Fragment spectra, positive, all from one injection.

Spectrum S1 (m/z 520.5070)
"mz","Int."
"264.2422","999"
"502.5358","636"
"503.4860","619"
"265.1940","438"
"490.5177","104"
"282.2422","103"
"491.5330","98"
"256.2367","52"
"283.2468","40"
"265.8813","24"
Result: The ion is C34H66NO2+. This scan alone may not settle the call. Eluted at 3275 s.

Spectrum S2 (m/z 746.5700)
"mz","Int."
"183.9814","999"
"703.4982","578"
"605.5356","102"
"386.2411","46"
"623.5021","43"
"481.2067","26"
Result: Best ion formula, uncertain: C41H81NO8P+. This scan alone may not settle the call. Much of the strong signal is not assigned to this ion. Eluted at 3263 s.

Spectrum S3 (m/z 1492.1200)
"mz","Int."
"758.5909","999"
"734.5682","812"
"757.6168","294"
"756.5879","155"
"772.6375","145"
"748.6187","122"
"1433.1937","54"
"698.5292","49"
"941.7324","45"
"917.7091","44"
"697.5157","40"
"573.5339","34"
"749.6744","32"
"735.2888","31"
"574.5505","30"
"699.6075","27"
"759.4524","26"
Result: Best ion formula, uncertain: C82H161N2O16P2+. Another ion of the same compound would help confirm this. Much of the strong signal is not assigned to this ion. Eluted at 3266 s.

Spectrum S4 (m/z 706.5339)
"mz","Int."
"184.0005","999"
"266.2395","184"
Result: Best ion formula, uncertain: C38H77NO8P+. This scan alone may not settle the call. Eluted at 3289 s.
Fragment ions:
184.0005 C3H7NO6P+

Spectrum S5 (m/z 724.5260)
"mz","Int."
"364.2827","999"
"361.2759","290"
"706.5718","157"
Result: Best ion formula, uncertain: C41H75NO7P+. Eluted at 3300 s.

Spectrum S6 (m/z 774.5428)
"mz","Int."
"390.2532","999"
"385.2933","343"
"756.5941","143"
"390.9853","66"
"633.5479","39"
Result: The ion is C45H77NO7P+. This scan alone may not settle the call. Eluted at 3234 s.

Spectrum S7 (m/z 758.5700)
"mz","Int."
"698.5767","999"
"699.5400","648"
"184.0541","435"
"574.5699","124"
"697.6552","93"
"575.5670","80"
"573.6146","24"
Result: Best ion formula, uncertain: C42H81NO8P+. This scan alone may not settle the call. Much of the strong signal is not assigned to this ion. Eluted at 3286 s.

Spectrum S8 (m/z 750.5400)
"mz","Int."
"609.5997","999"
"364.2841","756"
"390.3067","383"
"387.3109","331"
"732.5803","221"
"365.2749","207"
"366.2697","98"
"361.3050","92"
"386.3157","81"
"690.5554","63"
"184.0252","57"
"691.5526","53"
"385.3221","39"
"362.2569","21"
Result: The ion is C43H77NO7P+. This scan alone may not settle the call. Eluted at 3259 s.

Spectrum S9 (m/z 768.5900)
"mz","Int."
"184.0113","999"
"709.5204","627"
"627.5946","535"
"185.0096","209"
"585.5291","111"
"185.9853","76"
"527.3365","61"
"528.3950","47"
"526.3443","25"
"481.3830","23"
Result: Best ion formula, uncertain: C44H83NO7P+. This scan alone may not settle the call. Eluted at 3242 s.

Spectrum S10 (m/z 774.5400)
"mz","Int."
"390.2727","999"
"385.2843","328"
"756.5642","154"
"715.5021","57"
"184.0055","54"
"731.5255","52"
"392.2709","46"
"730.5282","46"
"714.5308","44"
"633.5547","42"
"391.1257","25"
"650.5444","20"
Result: Best ion formula, uncertain: C45H77NO7P+. This scan alone may not settle the call. Eluted at 3297 s.

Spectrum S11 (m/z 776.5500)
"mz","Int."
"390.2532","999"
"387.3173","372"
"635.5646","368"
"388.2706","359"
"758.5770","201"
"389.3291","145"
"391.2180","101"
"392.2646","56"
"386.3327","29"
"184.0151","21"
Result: Best ion formula, uncertain: C45H77NO7P+. What was isolated is the M+2 isotope of that ion. Eluted at 3287 s.

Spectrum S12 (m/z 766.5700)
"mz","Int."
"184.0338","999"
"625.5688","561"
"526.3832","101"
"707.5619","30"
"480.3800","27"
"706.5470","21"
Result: Best ion formula, uncertain: C44H81NO7P+. This scan alone may not settle the call. Much of the strong signal is not assigned to this ion. Eluted at 3279 s.

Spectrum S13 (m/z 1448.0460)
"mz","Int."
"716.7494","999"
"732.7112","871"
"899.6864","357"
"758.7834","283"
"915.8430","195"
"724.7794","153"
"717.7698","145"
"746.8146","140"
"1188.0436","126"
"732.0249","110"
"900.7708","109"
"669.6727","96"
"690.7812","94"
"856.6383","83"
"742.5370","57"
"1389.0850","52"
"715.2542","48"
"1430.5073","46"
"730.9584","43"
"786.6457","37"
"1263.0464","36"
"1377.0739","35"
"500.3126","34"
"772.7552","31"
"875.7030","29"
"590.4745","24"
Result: Best ion formula, uncertain: C82H149N2O14P2+. Another ion of the same compound would help confirm this. Much of the strong signal is not assigned to this ion. Eluted at 3247 s.

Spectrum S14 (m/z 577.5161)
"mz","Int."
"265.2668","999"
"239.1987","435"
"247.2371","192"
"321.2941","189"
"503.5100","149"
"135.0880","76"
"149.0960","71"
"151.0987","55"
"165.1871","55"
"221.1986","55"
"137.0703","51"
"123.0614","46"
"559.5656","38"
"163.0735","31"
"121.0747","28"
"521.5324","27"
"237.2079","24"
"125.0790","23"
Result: The ion is C37H69O4+. This scan alone may not settle the call. Eluted at 3314 s.

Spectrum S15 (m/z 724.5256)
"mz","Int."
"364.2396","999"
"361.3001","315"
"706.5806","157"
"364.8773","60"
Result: Best ion formula, uncertain: C41H75NO7P+. Likely class: Glycerophospholipids. Eluted at 3238 s.

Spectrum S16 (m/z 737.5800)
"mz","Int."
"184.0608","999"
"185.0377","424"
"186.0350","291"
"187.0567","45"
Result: Tentatively the lipid PE 34:0 (C39H78NO8P, [M+NH4]+). Eluted at 3317 s.
Fragment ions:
184.0608 C8H10NO4+

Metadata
Organism: Mus musculus
Acquired on: LTQ Orbitrap Velos
Method: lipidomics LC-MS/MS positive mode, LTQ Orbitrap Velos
Material: lung
Time: 2 days
Study: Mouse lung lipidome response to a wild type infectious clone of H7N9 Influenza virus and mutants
Tags: omics, lipidomics, H7N9
Accession: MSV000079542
